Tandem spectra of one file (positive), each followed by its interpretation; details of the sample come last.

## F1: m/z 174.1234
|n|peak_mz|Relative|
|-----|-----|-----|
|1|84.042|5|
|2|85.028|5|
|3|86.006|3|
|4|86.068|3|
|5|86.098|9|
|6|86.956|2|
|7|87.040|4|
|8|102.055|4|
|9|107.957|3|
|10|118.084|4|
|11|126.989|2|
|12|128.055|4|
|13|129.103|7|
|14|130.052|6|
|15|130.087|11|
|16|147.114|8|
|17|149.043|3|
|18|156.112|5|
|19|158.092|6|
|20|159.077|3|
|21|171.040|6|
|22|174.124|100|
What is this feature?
Ion formula probably C7H16N3O2+. Elutes at 0.9 min.

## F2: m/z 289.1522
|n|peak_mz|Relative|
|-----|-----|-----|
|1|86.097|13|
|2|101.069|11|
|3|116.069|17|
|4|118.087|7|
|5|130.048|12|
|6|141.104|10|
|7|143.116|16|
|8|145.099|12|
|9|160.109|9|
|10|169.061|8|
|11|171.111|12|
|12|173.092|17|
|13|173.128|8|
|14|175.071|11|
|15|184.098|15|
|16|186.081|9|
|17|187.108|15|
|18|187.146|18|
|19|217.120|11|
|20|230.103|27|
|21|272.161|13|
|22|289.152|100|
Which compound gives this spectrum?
Ion formula probably C11H21N4O5+. This scan alone may not settle the call. Elutes at 0.9 min.
Peak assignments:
  86.097: C5H12N+
  118.087: C5H12NO2+
  141.104: C7H13N2O+
  169.061: C7H9N2O3+
  171.111: C8H15N2O2+
  173.092: C7H13N2O3+
  173.128: C8H17N2O2+
  175.071: C6H11N2O4+
  184.098: C9H14NO3+
  187.108: C8H15N2O3+
  187.146: C9H19N2O2+
  217.120: C9H17N2O4+ loss of C2H4N2O
  230.103: C10H16NO5+ loss of CH5N3
  289.152: precursor

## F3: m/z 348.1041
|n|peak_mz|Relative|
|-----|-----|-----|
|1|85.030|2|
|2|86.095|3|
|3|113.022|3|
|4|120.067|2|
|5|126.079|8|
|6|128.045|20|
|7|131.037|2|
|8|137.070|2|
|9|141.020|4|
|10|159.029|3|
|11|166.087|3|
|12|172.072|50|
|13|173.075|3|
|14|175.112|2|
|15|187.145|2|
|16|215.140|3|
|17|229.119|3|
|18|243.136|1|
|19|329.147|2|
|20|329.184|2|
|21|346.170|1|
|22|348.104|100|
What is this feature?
[M+H]+ of C12H17N3O9; a weak lead is Cc1ncc([N+](=O)[O-])n1CCOC1OC(C(=O)O)C(O)C(O)C1O or something close to it. Class: Organooxygen compounds. Elutes at 0.9 min.
Chance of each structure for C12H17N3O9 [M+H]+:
  Cc1ncc([N+](=O)[O-])n1CCOC1OC(C(=O)O)C(O)C(O)C1O 0.43
  not listed 0.57
Peak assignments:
  86.095: C5H12N+
  128.045: C4H6N3O2+
  159.029: C6H7O5+
  166.087: C9H12NO2+
  172.072: C6H10N3O3+
  229.119: C10H17N2O4+
  348.104: precursor

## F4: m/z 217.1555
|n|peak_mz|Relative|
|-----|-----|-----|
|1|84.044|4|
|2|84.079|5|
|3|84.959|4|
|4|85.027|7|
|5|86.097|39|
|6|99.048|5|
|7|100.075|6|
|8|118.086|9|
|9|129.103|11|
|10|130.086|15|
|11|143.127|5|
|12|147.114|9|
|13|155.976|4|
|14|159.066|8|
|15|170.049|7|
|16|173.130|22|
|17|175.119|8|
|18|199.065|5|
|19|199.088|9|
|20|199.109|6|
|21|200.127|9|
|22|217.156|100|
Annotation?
Ion formula probably C10H21N2O3+. Elutes at 0.9 min.
Peak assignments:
  84.044: C4H6NO+
  84.079: C5H10N+
  85.027: C4H5O2+
  86.097: C5H12N+
  100.075: C5H10NO+
  118.086: C5H12NO2+ loss of C5H9NO
  129.103: C6H13N2O+ loss of C4H8O2
  130.086: C6H12NO2+ loss of C4H9NO
  147.114: C6H15N2O2+ loss of C4H6O
  173.130: C8H17N2O2+ loss of C2H4O
  200.127: C10H18NO3+ loss of NH3
  217.156: precursor

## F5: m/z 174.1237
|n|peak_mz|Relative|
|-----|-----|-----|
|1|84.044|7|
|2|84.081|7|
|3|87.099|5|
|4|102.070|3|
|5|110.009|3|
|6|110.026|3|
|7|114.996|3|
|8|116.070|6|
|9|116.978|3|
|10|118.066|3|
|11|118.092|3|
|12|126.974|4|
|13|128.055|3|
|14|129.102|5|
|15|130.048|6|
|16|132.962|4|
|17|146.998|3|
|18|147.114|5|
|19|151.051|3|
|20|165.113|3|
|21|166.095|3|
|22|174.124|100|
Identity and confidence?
Ion formula probably C7H16N3O2+. This scan alone may not settle the call. Elutes at 0.9 min.

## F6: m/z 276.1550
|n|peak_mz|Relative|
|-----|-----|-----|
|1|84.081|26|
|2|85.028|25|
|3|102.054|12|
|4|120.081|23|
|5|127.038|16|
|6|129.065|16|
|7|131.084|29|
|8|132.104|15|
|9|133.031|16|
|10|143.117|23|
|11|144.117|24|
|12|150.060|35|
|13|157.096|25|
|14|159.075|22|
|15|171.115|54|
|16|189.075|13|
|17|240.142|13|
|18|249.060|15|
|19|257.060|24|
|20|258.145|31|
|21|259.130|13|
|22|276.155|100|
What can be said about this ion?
Ion C11H22N3O5+, likely [M+H]+ of C11H21N3O5; structure open. This scan alone may not settle the call. Elutes at 0.9 min.
Peak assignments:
  84.081: C5H10N+
  85.028: C4H5O2+
  102.054: C4H8NO2+
  120.081: C8H10N+
  129.065: C5H9N2O2+
  131.084: C10H11+
  132.104: C6H14NO2+
  143.117: C7H15N2O+
  157.096: C7H13N2O2+
  159.075: C6H11N2O3+
  189.075: C8H13O5+ loss of C3H9N3
  258.145: C11H20N3O4+ loss of H2O
  259.130: C11H19N2O5+ loss of NH3
  276.155: precursor

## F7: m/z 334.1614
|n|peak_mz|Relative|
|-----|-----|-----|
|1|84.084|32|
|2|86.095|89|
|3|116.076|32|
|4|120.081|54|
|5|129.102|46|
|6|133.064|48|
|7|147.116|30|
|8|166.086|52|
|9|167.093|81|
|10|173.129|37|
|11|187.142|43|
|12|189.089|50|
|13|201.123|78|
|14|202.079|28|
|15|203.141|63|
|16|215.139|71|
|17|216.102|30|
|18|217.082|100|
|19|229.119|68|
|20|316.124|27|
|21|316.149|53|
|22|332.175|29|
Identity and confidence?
Mass differences fit H2O to 316.149. Low-mass fragments fit 120.081 C8H10N+, 86.095 C5H12N+. Commonly read as 120.081 (phenylalanine immonium), 86.095 (leucine or isoleucine immonium), though other structures fit. No confident formula. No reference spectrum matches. Elutes at 0.9 min.

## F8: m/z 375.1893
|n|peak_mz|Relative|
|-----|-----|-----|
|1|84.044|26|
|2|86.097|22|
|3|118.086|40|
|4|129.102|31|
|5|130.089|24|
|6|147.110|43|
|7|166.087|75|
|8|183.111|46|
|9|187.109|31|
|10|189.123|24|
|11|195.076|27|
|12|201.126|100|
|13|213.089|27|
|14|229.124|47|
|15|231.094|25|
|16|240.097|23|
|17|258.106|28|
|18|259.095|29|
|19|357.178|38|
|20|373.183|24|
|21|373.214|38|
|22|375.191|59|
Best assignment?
Ion formula probably C15H27N4O7+. This scan alone may not settle the call. Elutes at 0.9 min.
Peak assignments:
  84.044: C4H6NO+
  86.097: C5H12N+
  118.086: C5H12NO2+
  129.102: C6H13N2O+
  166.087: C9H12NO2+
  183.111: C9H15N2O2+
  187.109: C8H15N2O3+
  189.123: C8H17N2O3+
  195.076: C9H11N2O3+
  231.094: C4H15N4O7+
  240.097: C10H14N3O4+
  258.106: C10H16N3O5+
  357.178: C15H25N4O6+ loss of H2O
  375.191: precursor

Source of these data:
Sample origin: Mus musculus
Mass spectrometer: maXis
This injection: method: reverse phase C18, ESI positive, maXis Impact HD; health: NASH, obesity, HCC,CD8KO, ABX; antibiotics: ampicillin, vancomycin, neomycin, metronidazole; genotype: Cd8a knockout; strain: C57Bl/6; material: feces; time: 11 months; extract: ethanol-water (9:1); treatment: high-fat diet
Data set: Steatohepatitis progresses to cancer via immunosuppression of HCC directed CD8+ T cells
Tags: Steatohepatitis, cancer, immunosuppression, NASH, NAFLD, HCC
